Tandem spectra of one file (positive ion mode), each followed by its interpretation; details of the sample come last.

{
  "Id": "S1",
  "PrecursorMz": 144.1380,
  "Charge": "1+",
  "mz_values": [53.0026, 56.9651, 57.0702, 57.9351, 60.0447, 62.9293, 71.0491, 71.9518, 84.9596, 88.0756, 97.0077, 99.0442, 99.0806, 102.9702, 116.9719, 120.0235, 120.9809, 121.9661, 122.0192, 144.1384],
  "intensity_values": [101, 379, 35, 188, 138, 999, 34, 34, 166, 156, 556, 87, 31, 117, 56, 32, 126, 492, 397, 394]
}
C8H18NO+; most likely C8H17NO as [M+H]+. No structure assigned. Some main peaks are unassigned, so the spectrum may be mixed. Retention time: 575 s.

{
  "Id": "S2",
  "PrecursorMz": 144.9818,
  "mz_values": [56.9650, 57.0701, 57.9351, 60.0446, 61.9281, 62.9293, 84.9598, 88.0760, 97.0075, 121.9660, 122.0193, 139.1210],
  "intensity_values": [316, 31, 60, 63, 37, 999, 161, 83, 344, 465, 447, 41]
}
Likely inorganic or metal-containing ion. This scan alone may not settle the call. Retention time: 579 s.

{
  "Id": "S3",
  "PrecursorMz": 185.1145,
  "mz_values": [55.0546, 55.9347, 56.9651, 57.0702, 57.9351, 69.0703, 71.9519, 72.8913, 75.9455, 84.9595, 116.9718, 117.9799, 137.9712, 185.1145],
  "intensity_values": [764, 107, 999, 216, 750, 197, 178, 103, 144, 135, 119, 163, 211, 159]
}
Tentative composition C8H18NaO3+. This scan alone may not settle the call. Retention time: 586 s.

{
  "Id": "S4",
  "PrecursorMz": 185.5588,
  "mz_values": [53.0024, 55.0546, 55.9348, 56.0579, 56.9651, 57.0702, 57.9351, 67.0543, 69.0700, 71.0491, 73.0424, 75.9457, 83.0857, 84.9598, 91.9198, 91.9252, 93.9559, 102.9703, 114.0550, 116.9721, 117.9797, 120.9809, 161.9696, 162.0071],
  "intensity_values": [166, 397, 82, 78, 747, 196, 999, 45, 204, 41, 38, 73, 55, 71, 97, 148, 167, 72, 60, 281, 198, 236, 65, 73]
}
Likely inorganic or metal-containing ion. Retention time: 574 s.

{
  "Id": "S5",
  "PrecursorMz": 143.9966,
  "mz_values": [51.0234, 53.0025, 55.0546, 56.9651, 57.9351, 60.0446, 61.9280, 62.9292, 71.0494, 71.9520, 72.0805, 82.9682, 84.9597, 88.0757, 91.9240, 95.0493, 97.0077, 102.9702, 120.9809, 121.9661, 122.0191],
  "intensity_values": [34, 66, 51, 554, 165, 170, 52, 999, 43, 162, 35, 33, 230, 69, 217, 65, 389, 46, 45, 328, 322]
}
Likely inorganic or metal-containing ion. Retention time: 572 s.

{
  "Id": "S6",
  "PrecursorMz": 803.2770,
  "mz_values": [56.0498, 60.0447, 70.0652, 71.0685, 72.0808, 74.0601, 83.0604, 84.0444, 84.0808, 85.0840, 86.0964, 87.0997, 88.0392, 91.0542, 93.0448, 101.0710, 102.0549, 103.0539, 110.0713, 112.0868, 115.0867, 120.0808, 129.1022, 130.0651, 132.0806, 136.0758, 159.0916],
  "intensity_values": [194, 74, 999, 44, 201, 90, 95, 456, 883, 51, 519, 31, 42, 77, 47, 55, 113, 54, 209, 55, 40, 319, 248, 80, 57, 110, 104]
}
Small ions: 159.0916 C10H11N2+, 136.0758 C8H10NO+, 132.0806 C9H10N+, 130.0651 C9H8N+, 129.1022 C6H13N2O+, 120.0808 C8H10N+, 112.0868 C5H10N3+, 110.0713 C5H8N3+, 103.0539 C8H7+, 102.0549 C4H8NO2+, 101.0710 C4H9N2O+, 91.0542 C7H7+, 86.0964 C5H12N+, 84.0808 C5H10N+, 84.0444 C4H6NO+, 83.0604 C4H7N2+, 74.0601 C3H8NO+, 72.0808 C4H10N+, 70.0652 C4H8N+, 60.0447 C2H6NO+, 56.0498 C3H6N+. Possible markers: 120.0808 (phenylalanine immonium), 110.0713 (histidine immonium), 86.0964 (leucine or isoleucine immonium). Retention time: 575 s.

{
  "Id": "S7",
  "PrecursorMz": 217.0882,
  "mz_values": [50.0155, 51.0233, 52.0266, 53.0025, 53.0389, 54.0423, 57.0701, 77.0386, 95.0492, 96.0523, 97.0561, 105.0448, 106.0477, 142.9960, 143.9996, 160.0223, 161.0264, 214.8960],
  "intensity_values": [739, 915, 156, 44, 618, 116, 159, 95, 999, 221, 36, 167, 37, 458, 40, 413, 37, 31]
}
Ranked ion formulas (unconfirmed): C10H17O3S+, score 0.14. Small ions: 95.0492 C6H7O+, 57.0701 C4H9+, 53.0389 C4H5+, 51.0233 C4H3+. Retention time: 584 s.

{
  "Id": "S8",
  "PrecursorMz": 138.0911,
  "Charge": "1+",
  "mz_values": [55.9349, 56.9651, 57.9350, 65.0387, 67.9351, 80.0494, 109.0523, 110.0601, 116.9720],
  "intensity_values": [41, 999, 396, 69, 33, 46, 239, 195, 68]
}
The ion is C8H12NO+. Some main peaks are unassigned, so the spectrum may be mixed. Retention time: 576 s.

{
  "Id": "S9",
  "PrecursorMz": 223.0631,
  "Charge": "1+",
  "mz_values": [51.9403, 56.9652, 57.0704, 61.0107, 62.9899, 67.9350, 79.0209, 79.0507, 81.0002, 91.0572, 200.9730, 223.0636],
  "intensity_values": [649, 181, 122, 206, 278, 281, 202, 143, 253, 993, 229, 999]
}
Losses from the precursor: C6H10O5 to 61.0107. Small ions: 57.0704 C4H9+. Retention time: 580 s.

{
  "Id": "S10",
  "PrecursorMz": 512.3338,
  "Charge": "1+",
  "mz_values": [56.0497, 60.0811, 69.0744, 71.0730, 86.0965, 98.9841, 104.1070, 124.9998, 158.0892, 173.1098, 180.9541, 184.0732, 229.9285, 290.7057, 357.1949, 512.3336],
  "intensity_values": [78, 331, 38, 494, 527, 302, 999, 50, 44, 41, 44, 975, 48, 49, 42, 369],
  "ion": ["C3H6N+", "C3H10N+", "", "", "C5H12N+", "H4O4P+", "C5H14NO+", "C2H6O4P+", "", "", "C3H2O7P+", "C5H15NO4P+", "", "", "", "C24H51NO8P+ (precursor)"]
}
A weak lead: LPC 16:0;O, C24H50NO8P, [M+H]+. Retention time: 582 s.

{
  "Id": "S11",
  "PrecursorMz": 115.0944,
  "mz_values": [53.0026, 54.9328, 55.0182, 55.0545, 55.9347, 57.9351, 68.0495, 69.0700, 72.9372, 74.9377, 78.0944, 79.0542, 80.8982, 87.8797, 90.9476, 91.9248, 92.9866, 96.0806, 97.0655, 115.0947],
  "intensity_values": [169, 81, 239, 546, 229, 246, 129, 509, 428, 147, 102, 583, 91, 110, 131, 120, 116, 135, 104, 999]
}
[M+H]+ of C6H11NO; best candidate, uncertain: Caprolactam, OC1=NCCCCC1. The selected precursor is its M+1 isotope peak. Retention time: 586 s.

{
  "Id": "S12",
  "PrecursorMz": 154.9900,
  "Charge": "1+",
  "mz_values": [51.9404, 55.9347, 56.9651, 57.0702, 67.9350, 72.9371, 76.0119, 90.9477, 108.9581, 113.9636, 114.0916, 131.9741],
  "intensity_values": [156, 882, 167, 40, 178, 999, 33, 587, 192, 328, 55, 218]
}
Likely inorganic or metal-containing ion. Retention time: 576 s.

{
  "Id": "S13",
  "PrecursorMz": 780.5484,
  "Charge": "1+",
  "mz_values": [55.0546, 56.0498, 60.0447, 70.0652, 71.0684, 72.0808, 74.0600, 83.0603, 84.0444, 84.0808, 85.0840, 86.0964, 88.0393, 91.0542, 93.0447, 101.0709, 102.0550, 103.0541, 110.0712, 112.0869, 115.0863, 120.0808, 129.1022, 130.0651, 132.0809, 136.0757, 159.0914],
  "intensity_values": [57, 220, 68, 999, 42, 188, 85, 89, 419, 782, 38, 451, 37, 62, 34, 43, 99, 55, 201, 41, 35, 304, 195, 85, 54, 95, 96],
  "ion": ["C4H7+", "C3H6N+", "C2H6NO+", "C4H8N+", "", "C4H10N+", "C3H8NO+", "", "C4H6NO+", "C5H10N+", "", "C5H12N+", "", "C7H7+", "", "", "C4H8NO2+", "C8H7+", "", "", "", "C8H10N+", "", "C9H8N+", "C9H10N+", "C8H10NO+", ""]
}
Likely the lipid PC 34:2 (C42H80NO8P, [M+Na]+). This ion alone may not settle the call. Retention time: 572 s.

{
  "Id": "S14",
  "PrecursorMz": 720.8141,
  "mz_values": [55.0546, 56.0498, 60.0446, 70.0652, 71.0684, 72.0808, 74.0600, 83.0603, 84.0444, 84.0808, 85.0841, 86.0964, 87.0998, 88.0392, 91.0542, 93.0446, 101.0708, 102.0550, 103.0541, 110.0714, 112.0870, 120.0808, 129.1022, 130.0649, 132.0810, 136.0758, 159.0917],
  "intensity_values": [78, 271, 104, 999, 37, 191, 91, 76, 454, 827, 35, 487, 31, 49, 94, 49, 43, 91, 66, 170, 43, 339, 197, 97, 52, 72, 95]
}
Small ions: 159.0917 C10H11N2+, 136.0758 C8H10NO+, 132.0810 C9H10N+, 130.0649 C9H8N+, 129.1022 C6H13N2O+, 120.0808 C8H10N+, 103.0541 C8H7+, 102.0550 C4H8NO2+, 91.0542 C7H7+, 86.0964 C5H12N+, 84.0808 C5H10N+, 84.0444 C4H6NO+, 83.0603 C4H7N2+, 74.0600 C3H8NO+, 72.0808 C4H10N+, 70.0652 C4H8N+, 60.0446 C2H6NO+, 56.0498 C3H6N+, 55.0546 C4H7+. Possible markers: 120.0808 (phenylalanine immonium), 86.0964 (leucine or isoleucine immonium), 84.0808 (lysine or pipecolate immonium). Retention time: 573 s.

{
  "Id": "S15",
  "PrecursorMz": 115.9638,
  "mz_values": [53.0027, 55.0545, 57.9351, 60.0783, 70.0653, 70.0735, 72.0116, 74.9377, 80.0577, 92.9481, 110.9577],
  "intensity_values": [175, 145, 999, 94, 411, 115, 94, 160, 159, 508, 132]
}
Likely nickel adduct ion: NiC2H4NO+. Retention time: 576 s.

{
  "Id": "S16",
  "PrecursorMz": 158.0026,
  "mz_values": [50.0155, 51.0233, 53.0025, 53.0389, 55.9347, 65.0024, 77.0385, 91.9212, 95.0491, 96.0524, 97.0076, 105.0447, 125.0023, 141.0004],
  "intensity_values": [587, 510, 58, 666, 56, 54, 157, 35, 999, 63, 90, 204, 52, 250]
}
Small ions: 53.0389 C4H5+, 51.0233 C4H3+. Retention time: 584 s.

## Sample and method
Species: Homo sapiens
Instrument: Q Exactive
Study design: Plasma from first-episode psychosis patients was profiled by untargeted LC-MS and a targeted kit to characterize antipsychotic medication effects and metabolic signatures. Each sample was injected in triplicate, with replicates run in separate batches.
Material: plasma
Clinical group: first episode psychosis
Dataset: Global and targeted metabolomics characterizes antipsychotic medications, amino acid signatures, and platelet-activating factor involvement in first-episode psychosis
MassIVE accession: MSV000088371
